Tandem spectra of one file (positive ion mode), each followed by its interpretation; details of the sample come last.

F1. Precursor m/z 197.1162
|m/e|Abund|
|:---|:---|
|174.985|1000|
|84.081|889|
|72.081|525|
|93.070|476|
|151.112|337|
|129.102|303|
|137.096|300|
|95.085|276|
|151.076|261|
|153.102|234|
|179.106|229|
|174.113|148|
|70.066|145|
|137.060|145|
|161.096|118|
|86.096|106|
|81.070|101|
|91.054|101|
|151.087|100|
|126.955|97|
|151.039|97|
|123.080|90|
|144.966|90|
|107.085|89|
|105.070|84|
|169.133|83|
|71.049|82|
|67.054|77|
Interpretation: Mass differences fit H2O to 179.106, CH2O2 to 151.112, C2H6O to 151.076, C2H4O2 to 137.096. Small ions: 151.112 C10H15O+, 151.087 C8H11N2O+, 129.102 C6H13N2O+, 107.085 C8H11+, 105.070 C8H9+, 95.085 C7H11+, 93.070 C7H9+, 91.054 C7H7+, 86.096 C5H12N+, 81.070 C6H9+, 72.081 C4H10N+, 71.049 C4H7O+, 67.054 C5H7+. No formula scored well. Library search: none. RT = 1.1 min

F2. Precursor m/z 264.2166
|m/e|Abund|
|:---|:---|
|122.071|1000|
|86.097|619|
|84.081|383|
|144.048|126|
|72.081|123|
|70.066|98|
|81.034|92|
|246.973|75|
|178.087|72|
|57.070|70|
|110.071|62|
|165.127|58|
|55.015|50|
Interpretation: Small ions: 122.071 C6H8N3+, 110.071 C5H8N3+, 86.097 C5H12N+, 72.081 C4H10N+, 57.070 C4H9+. Often a marker: 86.097 (leucine or isoleucine immonium); isomers are possible. No formula scored well. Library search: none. RT = 1.1 min

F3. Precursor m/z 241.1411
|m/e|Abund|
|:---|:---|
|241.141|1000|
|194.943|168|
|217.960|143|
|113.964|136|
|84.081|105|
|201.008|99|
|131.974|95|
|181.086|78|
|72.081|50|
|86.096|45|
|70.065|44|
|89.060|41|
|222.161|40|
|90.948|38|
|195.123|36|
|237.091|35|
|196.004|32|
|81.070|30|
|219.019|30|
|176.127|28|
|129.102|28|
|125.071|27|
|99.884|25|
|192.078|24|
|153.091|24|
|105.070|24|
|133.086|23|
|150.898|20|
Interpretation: Small ions: 133.086 C6H13O3+, 89.060 C4H9O2+, 86.096 C5H12N+, 84.081 C5H10N+, 72.081 C4H10N+, 70.065 C4H8N+. Often a marker: 89.060 (polyethylene glycol unit), 86.096 (leucine or isoleucine immonium), 84.081 (lysine or pipecolate immonium); isomers are possible. No formula scored well. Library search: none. RT = 1.1 min

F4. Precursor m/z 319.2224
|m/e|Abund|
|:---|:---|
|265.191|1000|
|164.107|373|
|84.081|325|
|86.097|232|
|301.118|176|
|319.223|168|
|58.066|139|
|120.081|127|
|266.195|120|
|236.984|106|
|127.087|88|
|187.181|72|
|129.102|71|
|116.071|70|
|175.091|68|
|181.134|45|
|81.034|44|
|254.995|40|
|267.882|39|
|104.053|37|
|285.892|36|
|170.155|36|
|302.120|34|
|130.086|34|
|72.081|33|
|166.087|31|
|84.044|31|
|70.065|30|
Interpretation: Best ion formula, uncertain: C15H31N2O5+. This spectrum alone may not be enough to confirm it. RT = 1.1 min.
Peak formulas, by exact mass: 58.066: C3H8N+ | 81.034: C5H5O+ | 84.081: C5H10N+ | 86.097: C5H12N+ | 116.071: C5H10NO2+ | 120.081: C8H10N+ | 127.087: C6H11N2O+ | 129.102: C6H13N2O+ | 164.107: C10H14NO+ | 187.181: C10H23N2O+ | 265.191: C15H25N2O2+ | 319.223: precursor

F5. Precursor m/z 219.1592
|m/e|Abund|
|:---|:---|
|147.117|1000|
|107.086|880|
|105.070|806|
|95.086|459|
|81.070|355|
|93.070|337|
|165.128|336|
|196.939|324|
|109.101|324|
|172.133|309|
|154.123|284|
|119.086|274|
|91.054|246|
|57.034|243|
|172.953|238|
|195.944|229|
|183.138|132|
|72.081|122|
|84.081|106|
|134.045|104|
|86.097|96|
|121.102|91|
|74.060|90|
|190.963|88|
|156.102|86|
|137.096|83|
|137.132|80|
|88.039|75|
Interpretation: Mass differences fit 2 H2O to 183.138, 3 H2O to 165.128. Small ions: 172.133 C9H18NO2+, 154.123 C9H16NO+, 86.097 C5H12N+, 84.081 C5H10N+, 72.081 C4H10N+, 57.034 C3H5O+. No formula scored well. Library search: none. RT = 1.2 min

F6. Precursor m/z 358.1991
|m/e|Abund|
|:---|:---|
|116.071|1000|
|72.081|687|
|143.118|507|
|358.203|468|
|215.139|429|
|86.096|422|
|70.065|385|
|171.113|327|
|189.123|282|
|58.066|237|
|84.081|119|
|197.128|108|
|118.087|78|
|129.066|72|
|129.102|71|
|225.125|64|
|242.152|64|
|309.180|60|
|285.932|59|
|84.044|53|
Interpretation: [M+H]+ of C16H27N3O6; a weak lead is Glu-Ile-Pro, CCC(C)C(NC(=O)C(N)CCC(=O)O)C(=O)N1CCCC1C(=O)O or something close to it. RT = 1.3 min.
Peak formulas, by exact mass: 58.066: C3H8N+ | 70.065: C4H8N+ | 72.081: C4H10N+ | 84.044: C4H6NO+ | 84.081: C5H10N+ | 86.096: C5H12N+ | 116.071: C5H10NO2+ | 118.087: C5H12NO2+ | 129.066: C5H9N2O2+ | 129.102: C6H13N2O+ | 143.118: C7H15N2O+ | 171.113: C8H15N2O2+ | 189.123: C8H17N2O3+ | 197.128: C10H17N2O2+ | 215.139: C10H19N2O3+
Chance of each structure for C16H27N3O6 [M+H]+: Glu-Ile-Pro, CCC(C)C(NC(=O)C(N)CCC(=O)O)C(=O)N1CCCC1C(=O)O (0.20) | Glu-Leu-Pro, CC(C)CC(NC(=O)C(N)CCC(=O)O)C(=O)N1CCCC1C(=O)O (0.11) | not listed (0.69)

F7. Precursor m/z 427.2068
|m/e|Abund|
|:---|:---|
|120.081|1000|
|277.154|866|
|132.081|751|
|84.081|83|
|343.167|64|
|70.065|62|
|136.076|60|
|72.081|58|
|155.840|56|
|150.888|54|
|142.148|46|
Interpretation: Small ions: 136.076 C8H10NO+, 132.081 C9H10N+, 120.081 C8H10N+, 84.081 C5H10N+, 72.081 C4H10N+, 70.065 C4H8N+. Often a marker: 120.081 (phenylalanine immonium); isomers are possible. Ranked ion formulas (unconfirmed): C20H31N2O8+ (score 0.41, explains 80%). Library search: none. RT = 1.5 min

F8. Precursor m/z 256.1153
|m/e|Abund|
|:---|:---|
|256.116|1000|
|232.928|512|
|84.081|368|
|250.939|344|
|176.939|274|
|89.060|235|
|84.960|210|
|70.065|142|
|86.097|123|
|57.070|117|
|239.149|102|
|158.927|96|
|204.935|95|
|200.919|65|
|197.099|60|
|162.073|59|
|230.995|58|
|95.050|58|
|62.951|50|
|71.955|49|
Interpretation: Small ions: 89.060 C4H9O2+, 86.097 C5H12N+, 84.081 C5H10N+, 70.065 C4H8N+, 57.070 C4H9+. Often a marker: 89.060 (polyethylene glycol unit), 86.097 (leucine or isoleucine immonium), 84.081 (lysine or pipecolate immonium); isomers are possible. No formula scored well. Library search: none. RT = 1.5 min

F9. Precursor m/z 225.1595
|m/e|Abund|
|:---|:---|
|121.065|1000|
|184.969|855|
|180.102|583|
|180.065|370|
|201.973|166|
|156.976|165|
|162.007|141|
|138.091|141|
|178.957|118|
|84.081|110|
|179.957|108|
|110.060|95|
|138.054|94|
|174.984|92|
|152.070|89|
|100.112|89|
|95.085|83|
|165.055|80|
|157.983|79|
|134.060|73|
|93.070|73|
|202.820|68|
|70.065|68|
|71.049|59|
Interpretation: The ion is C12H21N2O2+. RT = 1.6 min

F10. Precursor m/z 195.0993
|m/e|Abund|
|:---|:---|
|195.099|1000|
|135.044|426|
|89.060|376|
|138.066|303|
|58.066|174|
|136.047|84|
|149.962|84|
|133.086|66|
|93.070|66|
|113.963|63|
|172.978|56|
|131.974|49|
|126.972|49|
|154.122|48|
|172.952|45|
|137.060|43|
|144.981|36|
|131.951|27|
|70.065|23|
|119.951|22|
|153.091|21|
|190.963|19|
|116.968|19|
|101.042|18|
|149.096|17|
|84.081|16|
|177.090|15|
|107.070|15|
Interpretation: Small ions: 138.066 C6H8N3O+, 133.086 C6H13O3+, 89.060 C4H9O2+, 70.065 C4H8N+, 58.066 C3H8N+. Often a marker: 133.086 (polyethylene glycol unit), 89.060 (polyethylene glycol unit); isomers are possible. No formula scored well. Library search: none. RT = 1.8 min

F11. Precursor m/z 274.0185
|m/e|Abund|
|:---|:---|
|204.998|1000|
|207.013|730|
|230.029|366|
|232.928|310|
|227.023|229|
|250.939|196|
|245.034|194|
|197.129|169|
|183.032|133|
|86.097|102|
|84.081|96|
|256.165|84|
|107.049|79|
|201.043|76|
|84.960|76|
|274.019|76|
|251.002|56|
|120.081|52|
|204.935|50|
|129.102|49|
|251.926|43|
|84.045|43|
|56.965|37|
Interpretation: Mass differences fit CO2 to 230.029. Ranked ion formulas (unconfirmed): C9H8NO9+ (score 0.11, explains 34%). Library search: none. RT = 1.8 min

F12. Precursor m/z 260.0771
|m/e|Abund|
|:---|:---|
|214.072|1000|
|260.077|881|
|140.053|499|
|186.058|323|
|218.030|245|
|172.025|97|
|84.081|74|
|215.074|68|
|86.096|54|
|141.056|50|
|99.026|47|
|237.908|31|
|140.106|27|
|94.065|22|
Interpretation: Mass differences fit C3H6 to 218.030, CH2O2 to 214.072. Ranked ion formulas (unconfirmed): C11H18NO2S2+ (score 0.82, explains 84%). Top candidate: [M+H]+ of C11H17NO2S2. Under C11H18NO2S2+: peaks explained: 218.030 C8H12NO2S2+, 214.072 C10H16NS2+, 186.058 C8H12NO2S+, 172.025 C7H10NS2+, 140.053 C7H10NS+, 99.026 C5H7S+, 86.096 C5H12N+, 84.081 C5H10N+. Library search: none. RT = 2.0 min

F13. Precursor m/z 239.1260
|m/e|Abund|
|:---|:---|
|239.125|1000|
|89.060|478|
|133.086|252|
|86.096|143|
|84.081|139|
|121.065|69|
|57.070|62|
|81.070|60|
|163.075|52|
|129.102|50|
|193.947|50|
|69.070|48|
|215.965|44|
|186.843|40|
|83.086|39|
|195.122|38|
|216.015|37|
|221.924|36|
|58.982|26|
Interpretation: Small ions: 133.086 C6H13O3+, 129.102 C6H13N2O+, 89.060 C4H9O2+, 86.096 C5H12N+, 84.081 C5H10N+, 83.086 C6H11+, 81.070 C6H9+, 69.070 C5H9+, 57.070 C4H9+. Often a marker: 133.086 (polyethylene glycol unit), 89.060 (polyethylene glycol unit), 86.096 (leucine or isoleucine immonium); isomers are possible. No formula scored well. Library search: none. RT = 2.0 min

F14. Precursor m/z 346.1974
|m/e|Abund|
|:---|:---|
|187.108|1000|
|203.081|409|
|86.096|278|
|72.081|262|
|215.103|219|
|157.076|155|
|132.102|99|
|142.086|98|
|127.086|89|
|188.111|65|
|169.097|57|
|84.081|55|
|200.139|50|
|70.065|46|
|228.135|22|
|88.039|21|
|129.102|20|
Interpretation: [M+H]+ of C15H27N3O6; a weak lead is Asp-Val-Leu, CC(C)CC(NC(=O)C(NC(=O)C(N)CC(=O)O)C(C)C)C(=O)O or something close to it. Likely class: Polypeptides. RT = 2.0 min.
Peak formulas, by exact mass: 70.065: C4H8N+ | 72.081: C4H10N+ | 84.081: C5H10N+ | 86.096: C5H12N+ | 127.086: C6H11N2O+ | 132.102: C6H14NO2+ | 142.086: C7H12NO2+ | 157.076: C10H9N2+ | 169.097: C8H13N2O2+ | 187.108: C8H15N2O3+ | 200.139: C9H18N3O2+ | 215.103: C9H15N2O4+
Chance of each structure for C15H27N3O6 [M+H]+: Asp-Val-Leu, CC(C)CC(NC(=O)C(NC(=O)C(N)CC(=O)O)C(C)C)C(=O)O (0.29) | Asp-Val-Ile, CCC(C)C(NC(=O)C(NC(=O)C(N)CC(=O)O)C(C)C)C(=O)O (0.12) | not listed (0.59)

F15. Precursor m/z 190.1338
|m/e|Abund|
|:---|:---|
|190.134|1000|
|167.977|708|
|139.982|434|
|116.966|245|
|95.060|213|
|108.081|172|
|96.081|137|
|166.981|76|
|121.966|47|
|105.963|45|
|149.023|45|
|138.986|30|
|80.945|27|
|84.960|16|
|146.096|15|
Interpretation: Best ion formula, uncertain: C11H16N3+. This spectrum alone may not be enough to confirm it. RT = 2.0 min

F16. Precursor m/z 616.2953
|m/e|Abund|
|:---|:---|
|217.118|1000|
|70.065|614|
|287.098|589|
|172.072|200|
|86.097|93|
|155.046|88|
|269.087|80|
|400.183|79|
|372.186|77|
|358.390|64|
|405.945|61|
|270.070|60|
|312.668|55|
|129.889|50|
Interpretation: Ion C25H42N7O11+, likely [M+H]+ of C25H41N7O11; structure open. A better scan would help confirm this. RT = 2.1 min.
Peak formulas, by exact mass: 70.065: C4H8N+ | 86.097: C5H12N+ | 155.046: C6H7N2O3+ | 172.072: C6H10N3O3+ | 217.118: C9H17N2O4+

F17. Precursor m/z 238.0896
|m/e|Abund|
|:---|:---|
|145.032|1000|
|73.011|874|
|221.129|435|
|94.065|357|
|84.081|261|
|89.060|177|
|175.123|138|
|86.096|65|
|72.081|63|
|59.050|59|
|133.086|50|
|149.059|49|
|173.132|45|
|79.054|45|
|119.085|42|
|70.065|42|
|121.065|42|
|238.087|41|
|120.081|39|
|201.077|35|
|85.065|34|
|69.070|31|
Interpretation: Small ions: 94.065 C6H8N+, 86.096 C5H12N+, 84.081 C5H10N+, 72.081 C4H10N+, 59.050 C3H7O+. Often a marker: 84.081 (lysine or pipecolate immonium); isomers are possible. No formula scored well. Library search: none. RT = 2.1 min

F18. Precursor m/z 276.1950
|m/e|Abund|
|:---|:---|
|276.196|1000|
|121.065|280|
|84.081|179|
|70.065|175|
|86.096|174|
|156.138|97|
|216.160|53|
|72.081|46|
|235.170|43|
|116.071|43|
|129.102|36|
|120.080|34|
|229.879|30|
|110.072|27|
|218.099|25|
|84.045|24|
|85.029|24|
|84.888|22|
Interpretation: Best ion formula, uncertain: C17H26NO2+. RT = 2.2 min.
Peak formulas, by exact mass: 70.065: C4H8N+ | 72.081: C4H10N+ | 84.045: C4H6NO+ | 84.081: C5H10N+ | 85.029: C4H5O2+ | 86.096: C5H12N+ | 116.071: C5H10NO2+ | 120.080: C8H10N+ | 121.065: C8H9O+ | 156.138: C9H18NO+ | 235.170: C15H23O2+ | 276.196: precursor

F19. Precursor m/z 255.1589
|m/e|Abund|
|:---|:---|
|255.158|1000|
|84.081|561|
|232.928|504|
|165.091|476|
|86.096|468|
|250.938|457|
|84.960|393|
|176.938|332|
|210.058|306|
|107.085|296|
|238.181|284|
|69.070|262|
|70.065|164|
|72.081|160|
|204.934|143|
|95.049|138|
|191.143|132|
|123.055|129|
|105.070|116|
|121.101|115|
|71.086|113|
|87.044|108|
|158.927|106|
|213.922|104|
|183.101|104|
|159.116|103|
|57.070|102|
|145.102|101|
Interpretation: Mass differences fit CH2O2 + H2O to 191.143. Small ions: 121.101 C9H13+, 107.085 C8H11+, 105.070 C8H9+, 95.049 C6H7O+, 87.044 C4H7O2+, 86.096 C5H12N+, 84.081 C5H10N+, 72.081 C4H10N+, 71.086 C5H11+, 70.065 C4H8N+, 69.070 C5H9+, 57.070 C4H9+. Often a marker: 86.096 (leucine or isoleucine immonium), 84.081 (lysine or pipecolate immonium), 70.065 (proline immonium); isomers are possible. No formula scored well. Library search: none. RT = 2.2 min

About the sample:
Sample origin: Homo sapiens
Instrument: Q Exactive
Method: C18 RP UHPLC positive, Q Exactive
Treatment: stored dry (no buffer)
Material: stool
Project: Neurogerm Core buffer-stored samples.
Keywords: GNPS, Metabolomics, Stool, Feces, Buffered, Optimization
